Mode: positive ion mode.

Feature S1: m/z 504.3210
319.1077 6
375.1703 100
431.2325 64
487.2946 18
Best ion formula, uncertain: C29H47NO4P+. Estimated probability 0.59. Elutes at 2.7 min.
Peaks: 319.1077 C17H20O4P+ | 375.1703 C21H28O4P+ | 431.2325 C25H36O4P+ | 487.2946 C29H44O4P+
Ranked candidates for C29H43O4P [M+NH4]+: 29% CC(C)(C)c1cc2c(c(C(C)(C)C)c1)OP(=O)(O)Oc1c(cc(C(C)(C)C)cc1C(C)(C)C)C2 | 71% none of these

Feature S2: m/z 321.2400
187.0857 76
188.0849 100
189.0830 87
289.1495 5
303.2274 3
Best ion formula, uncertain: C20H33O3+. A better scan would help confirm this. Some main peaks are unassigned, so the spectrum may be mixed. Elutes at 4.1 min.

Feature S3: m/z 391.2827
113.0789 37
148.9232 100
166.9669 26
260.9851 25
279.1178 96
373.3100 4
Best ion formula, uncertain: C24H39O4+. A better scan would help confirm this. Some main peaks are unassigned, so the spectrum may be mixed. Elutes at 3.6 min.

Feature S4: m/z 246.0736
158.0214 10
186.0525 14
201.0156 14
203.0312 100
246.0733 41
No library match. No confident formula. Losses from the precursor: C2H7N to 201.0156, C2H4O2 to 186.0525. Elutes at 2.6 min.

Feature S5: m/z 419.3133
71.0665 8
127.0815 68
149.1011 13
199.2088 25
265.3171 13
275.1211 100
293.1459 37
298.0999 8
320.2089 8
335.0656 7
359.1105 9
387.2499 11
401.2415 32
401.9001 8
Best ion formula, uncertain: C26H43O4+. A better scan would help confirm this. Some main peaks are unassigned, so the spectrum may be mixed. Elutes at 4.2 min.

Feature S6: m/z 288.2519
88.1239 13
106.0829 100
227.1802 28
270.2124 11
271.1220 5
Best ion formula, uncertain: C16H34NO3+. Some main peaks are unassigned, so the spectrum may be mixed. Elutes at 3.2 min.

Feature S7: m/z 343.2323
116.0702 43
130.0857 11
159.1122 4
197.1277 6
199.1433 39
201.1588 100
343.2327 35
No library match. Ranked ion formulas (unconfirmed): C16H31N4O4+ 0.64. If right, neutral C16H30N4O4, [M+H]+. Under C16H31N4O4+: peaks explained: 201.1588 C10H21N2O2+, 199.1433 C10H19N2O2+, 197.1277 C10H17N2O2+, 130.0857 C6H12NO2+, 116.0702 C5H10NO2+. Elutes at 4.1 min.

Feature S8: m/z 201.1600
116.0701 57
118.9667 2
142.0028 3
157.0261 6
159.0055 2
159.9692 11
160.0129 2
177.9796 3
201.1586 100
C10H21N2O2+; most likely C10H20N2O2 as [M+H]+. No structure assigned. Estimated probability 0.77. Elutes at 4.4 min.
Peaks: 116.0701 C5H10NO2+ | 201.1586 precursor

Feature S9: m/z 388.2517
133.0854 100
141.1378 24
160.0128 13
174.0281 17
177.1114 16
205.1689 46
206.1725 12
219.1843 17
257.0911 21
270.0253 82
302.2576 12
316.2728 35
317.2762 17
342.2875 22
[M+NH4]+ of C16H34O9, probably Octaethylene glycol, OCCOCCOCCOCCOCCOCCOCCOCCO. Elutes at 3.3 min.

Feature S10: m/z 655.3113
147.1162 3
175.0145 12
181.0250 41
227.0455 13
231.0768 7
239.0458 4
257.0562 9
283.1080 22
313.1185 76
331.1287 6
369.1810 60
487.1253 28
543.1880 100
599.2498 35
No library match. Ranked ion formulas (unconfirmed): C40H44N2NaO5+ 0.27. Losses from the precursor: C4H8 to 599.2498. Elutes at 3.1 min.

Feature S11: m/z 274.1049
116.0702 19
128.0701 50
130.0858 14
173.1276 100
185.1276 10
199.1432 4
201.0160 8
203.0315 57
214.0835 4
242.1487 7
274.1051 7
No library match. No confident formula. Low-mass fragments fit 130.0858 C6H12NO2+, 128.0701 C6H10NO2+, 116.0702 C5H10NO2+. Elutes at 3.7 min.

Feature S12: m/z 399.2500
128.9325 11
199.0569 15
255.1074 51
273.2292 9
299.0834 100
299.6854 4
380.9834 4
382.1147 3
The ion is C18H40O7P+. A better scan would help confirm this. Some main peaks are unassigned, so the spectrum may be mixed. Elutes at 2.3 min.

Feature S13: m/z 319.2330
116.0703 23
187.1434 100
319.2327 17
C14H31N4O4+; most likely C14H30N4O4 as [M+H]+. No structure assigned. Estimated probability 0.86. Elutes at 3.9 min.
Peaks: 116.0703 C5H10NO2+ | 187.1434 C9H19N2O2+ | 319.2327 precursor
Ranked candidates for C14H30N4O4 [M+H]+: 20% COC(=O)NCCCNCCCCNCCCNC(=O)OC (in silico) | 80% none of these

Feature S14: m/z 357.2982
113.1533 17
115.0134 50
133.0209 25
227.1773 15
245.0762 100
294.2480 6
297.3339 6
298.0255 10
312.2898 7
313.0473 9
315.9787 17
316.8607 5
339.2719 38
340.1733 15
Best ion formula, uncertain: C21H41O4+. A better scan would help confirm this. Some main peaks are unassigned, so the spectrum may be mixed. Elutes at 1.9 min.

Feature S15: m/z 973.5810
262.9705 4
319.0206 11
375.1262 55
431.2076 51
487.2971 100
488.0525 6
C58H87O8P2+; most likely C29H43O4P as [2M+H]+. No structure assigned. This ion alone may not settle the call. Estimated probability 0.76. Elutes at 2.8 min.
Peaks: 375.1262 C20H25O3P2+ | 431.2076 C21H37O5P2+ | 487.2971 C36H39O+

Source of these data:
Source: Mus musculus
Mass spectrometer: LTQ Orbitrap Velos
Study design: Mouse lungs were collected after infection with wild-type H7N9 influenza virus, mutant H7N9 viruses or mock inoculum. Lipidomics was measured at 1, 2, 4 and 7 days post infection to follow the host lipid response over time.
Time: 2 days
Material: lung
Method: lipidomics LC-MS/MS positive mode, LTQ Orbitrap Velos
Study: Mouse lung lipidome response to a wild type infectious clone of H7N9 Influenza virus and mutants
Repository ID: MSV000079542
